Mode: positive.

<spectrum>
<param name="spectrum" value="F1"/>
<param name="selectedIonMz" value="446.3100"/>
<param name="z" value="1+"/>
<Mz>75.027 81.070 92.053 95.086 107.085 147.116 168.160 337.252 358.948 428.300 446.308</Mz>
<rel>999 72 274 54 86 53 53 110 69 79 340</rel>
<annotation>"C3H7S+" "C6H9+" "C3H10NS+" "C7H11+" "C8H11+" "C11H15+" "" "C24H33O+" "" "C27H42NOS+" "precursor"</annotation>
</spectrum>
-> Best ion formula, uncertain: C27H44NO2S+. RT 302 s.
Candidates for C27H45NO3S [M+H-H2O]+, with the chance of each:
CSCCNC(=O)CCC(C)C1CCC2C3C(=O)CC4CC(O)CCC4(C)C3CCC12C (in silico): 14%
none of these: 86%

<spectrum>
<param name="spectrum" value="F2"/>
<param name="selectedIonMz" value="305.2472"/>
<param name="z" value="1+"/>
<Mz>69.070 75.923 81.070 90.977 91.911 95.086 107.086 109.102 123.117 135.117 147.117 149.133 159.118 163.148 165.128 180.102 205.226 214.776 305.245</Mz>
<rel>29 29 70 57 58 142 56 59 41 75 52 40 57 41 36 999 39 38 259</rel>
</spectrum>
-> Ion formula C20H33O2+; adduct and structure open. Much of the strong signal is not assigned to this ion. RT 303 s.

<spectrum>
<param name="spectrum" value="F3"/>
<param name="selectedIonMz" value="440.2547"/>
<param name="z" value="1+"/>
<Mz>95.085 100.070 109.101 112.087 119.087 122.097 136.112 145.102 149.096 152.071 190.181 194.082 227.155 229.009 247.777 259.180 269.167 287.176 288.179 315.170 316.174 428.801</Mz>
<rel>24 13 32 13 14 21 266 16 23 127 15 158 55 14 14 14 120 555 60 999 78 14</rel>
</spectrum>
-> By mass alone: 152.071 C8H10NO2+, 136.112 C9H14N+. RT 304 s.

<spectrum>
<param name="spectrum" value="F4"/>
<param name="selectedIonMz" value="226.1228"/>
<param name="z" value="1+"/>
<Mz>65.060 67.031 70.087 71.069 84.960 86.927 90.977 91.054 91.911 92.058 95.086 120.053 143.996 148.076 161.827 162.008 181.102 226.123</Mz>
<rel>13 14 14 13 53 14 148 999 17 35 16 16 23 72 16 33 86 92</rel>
<annotation>"" "" "" "" "" "" "" "C7H7+" "" "" "" "" "" "C9H10NO+" "" "" "C14H13+" "precursor"</annotation>
</spectrum>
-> Best ion formula, uncertain: C15H16NO+. This scan alone may not settle the call. RT 304 s.

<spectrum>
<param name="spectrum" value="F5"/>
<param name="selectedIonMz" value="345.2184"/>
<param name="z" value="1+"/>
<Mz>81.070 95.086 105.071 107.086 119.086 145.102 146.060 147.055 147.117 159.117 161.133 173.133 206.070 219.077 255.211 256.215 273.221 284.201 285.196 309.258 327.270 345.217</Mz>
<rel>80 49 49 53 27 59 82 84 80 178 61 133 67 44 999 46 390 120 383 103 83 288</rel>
<annotation>"C6H9+" "C7H11+" "C8H9+" "C8H11+" "" "C11H13+" "C9H8NO+" "C8H7N2O+" "C11H15+" "C12H15+" "C12H17+" "C13H17+" "" "C11H11N2O3+" "C19H27+" "" "C19H29O+" "C19H26NO+" "C18H25N2O+" "" "" "precursor"</annotation>
</spectrum>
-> Ion C20H29N2O3+, likely [M+H]+ of C20H28N2O3; structure open. This scan alone may not settle the call. RT 305 s.

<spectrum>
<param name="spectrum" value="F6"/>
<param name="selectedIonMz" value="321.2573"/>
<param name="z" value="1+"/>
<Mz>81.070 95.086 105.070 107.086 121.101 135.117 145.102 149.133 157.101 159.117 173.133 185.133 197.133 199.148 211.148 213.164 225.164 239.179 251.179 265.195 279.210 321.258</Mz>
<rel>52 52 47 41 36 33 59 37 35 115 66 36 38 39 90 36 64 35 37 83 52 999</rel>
<annotation>"C6H9+" "C7H11+" "C8H9+" "C8H11+" "C9H13+" "C10H15+" "C11H13+" "C11H17+" "C12H13+" "C12H15+" "C13H17+" "C14H17+" "C15H17+" "C15H19+" "C16H19+" "C16H21+" "C17H21+" "C18H23+" "C19H23+" "C20H25+" "C21H27+" "precursor"</annotation>
</spectrum>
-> Best ion formula, uncertain: C24H33+. RT 306 s.
Candidates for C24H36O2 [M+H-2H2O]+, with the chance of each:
CC12CCC(O)CC1=CC(O)C1C2CCC2(C)C(C3=CCCC3)CCC12: 30%
CC#CC(C)(O)C1CCC2C3CC=C4CC(O)CCC4(C)C3CCC21C: 7%
CC12CCC(C3=CCCC3)CC1=CC(O)C1C2CCC2(C)C(O)CCC12: 7%
C=CCC1(O)CC2C3CC=C4CC(O)CCC4(C)C3CCC2(C)C1=CC: 4%
none of these: 52%

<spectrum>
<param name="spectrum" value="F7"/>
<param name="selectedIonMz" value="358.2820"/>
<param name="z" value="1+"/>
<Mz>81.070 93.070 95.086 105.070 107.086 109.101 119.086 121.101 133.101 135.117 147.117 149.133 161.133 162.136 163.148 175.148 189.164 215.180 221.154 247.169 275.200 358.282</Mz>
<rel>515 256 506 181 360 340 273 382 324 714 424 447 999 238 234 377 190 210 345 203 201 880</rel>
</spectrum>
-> By mass alone: 163.148 C12H19+, 161.133 C12H17+, 149.133 C11H17+, 147.117 C11H15+, 135.117 C10H15+, 133.101 C10H13+, 121.101 C9H13+, 119.086 C9H11+, 109.101 C8H13+, 107.086 C8H11+, 105.070 C8H9+, 95.086 C7H11+, 93.070 C7H9+, 81.070 C6H9+. RT 307 s.

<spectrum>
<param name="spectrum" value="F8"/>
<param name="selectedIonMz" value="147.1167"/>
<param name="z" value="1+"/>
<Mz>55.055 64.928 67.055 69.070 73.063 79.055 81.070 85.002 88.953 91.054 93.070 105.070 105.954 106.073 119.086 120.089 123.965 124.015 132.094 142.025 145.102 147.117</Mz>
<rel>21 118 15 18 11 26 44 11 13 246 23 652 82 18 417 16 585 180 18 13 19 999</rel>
<annotation>"" "" "" "" "" "" "C6H9+" "" "" "C7H7+" "" "C8H9+" "" "" "C9H11+" "" "" "" "" "" "" "precursor"</annotation>
</spectrum>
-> Best ion formula, uncertain: C11H15+. RT 309 s.

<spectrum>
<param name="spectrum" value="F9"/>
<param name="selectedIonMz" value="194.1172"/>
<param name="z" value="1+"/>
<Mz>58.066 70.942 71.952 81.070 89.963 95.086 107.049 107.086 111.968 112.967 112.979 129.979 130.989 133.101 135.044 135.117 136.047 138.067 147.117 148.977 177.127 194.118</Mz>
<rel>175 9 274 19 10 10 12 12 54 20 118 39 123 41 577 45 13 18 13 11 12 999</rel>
<annotation>"C3H8N+" "" "" "" "" "" "" "" "" "" "" "" "" "C10H13+" "C8H7O2+" "C10H15+" "" "" "" "" "" "precursor"</annotation>
</spectrum>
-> Ion C11H16NO2+, likely [M]+ of C11H16NO2; structure open. RT 310 s.
Candidates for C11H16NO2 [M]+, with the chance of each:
(4-carboxyphenyl)methyl-trimethylazanium, C[N+](C)(C)Cc1ccc(C(=O)O)cc1: 48%
(3-carboxyphenyl)methyl-trimethylazanium, C[N+](C)(C)Cc1cccc(C(=O)O)c1: 3%
none of these: 49%

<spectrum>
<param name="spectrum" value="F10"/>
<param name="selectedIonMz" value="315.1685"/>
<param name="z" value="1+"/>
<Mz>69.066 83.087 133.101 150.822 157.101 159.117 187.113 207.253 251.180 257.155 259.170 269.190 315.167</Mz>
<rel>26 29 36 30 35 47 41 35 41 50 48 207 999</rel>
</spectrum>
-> Ion formula C16H24N2NaO3+; adduct and structure open. This ion alone may not settle the call. RT 310 s.

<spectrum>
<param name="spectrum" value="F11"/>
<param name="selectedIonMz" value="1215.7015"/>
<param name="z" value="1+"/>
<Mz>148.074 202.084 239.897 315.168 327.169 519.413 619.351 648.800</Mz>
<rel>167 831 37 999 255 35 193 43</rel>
<annotation>"C7H11NNaO+" "" "" "" "" "" "" ""</annotation>
</spectrum>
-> Best ion formula, uncertain: C66H96N8NaO12+. Likely class: Tetrapyrroles and derivatives. RT 311 s.
Candidates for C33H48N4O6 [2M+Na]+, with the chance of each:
Stercobilinogen, CCC1C(=O)NC(Cc2[nH]c(Cc3[nH]c(CC4NC(=O)C(C)C4CC)c(C)c3CCC(=O)O)c(CCC(=O)O)c2C)C1C: 30%
none of these: 70%

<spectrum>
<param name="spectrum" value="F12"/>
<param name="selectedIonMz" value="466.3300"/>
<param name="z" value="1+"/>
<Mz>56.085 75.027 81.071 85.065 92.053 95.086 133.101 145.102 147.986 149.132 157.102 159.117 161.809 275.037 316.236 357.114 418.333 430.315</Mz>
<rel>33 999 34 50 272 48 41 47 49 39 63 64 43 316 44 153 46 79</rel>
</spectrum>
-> By mass alone: 159.117 C12H15+, 157.102 C12H13+, 85.065 C5H9O+. RT 312 s.

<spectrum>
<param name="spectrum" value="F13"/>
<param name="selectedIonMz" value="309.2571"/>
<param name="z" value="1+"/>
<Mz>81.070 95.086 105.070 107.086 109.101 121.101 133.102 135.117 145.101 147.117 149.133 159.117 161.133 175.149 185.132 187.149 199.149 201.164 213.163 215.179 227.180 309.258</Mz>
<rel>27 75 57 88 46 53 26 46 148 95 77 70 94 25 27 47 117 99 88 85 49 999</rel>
<annotation>"C6H9+" "C7H11+" "C8H9+" "C8H11+" "C8H13+" "C9H13+" "C10H13+" "C10H15+" "C11H13+" "C11H15+" "C11H17+" "C12H15+" "C12H17+" "C13H19+" "" "C14H19+" "C15H19+" "C15H21+" "C16H21+" "C16H23+" "C17H23+" "precursor"</annotation>
</spectrum>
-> Best ion formula, uncertain: C23H33+. This scan alone may not settle the call. RT 313 s.

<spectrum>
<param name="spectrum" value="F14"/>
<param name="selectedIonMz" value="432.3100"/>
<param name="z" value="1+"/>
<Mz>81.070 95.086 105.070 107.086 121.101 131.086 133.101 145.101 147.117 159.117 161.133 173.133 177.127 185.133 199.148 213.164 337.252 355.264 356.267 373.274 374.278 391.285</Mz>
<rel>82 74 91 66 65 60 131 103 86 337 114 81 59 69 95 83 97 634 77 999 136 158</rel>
<annotation>"C6H9+" "C7H11+" "C8H9+" "C8H11+" "C9H13+" "C10H11+" "C10H13+" "C11H13+" "C11H15+" "C12H15+" "C12H17+" "C13H17+" "C12H17O+" "C14H17+" "C15H19+" "C16H21+" "C24H33O+" "C24H35O2+" "" "C24H37O3+" "" "C24H39O4+"</annotation>
</spectrum>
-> Best ion formula, uncertain: C26H42NO4+. This ion alone may not settle the call. RT 313 s.

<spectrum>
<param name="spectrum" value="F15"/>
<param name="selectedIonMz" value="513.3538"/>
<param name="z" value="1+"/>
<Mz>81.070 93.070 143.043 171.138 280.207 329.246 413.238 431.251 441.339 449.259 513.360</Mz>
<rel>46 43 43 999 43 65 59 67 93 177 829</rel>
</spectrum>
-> By mass alone: 171.138 C10H19O2+. Formula candidates: C30H50NaO5+ 0.10. RT 314 s.

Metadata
Sample origin: Rattus norvegicus
MS platform: Q Exactive
Preparation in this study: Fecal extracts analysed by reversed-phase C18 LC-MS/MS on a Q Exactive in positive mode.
Setting: normal light-dark cycle
Treatment: prebiotic diet
Material: feces
Project: ONR Primary - Rat - fecal
Tags: ONR, Stool, metabolomics, sleep, GNPS
Repository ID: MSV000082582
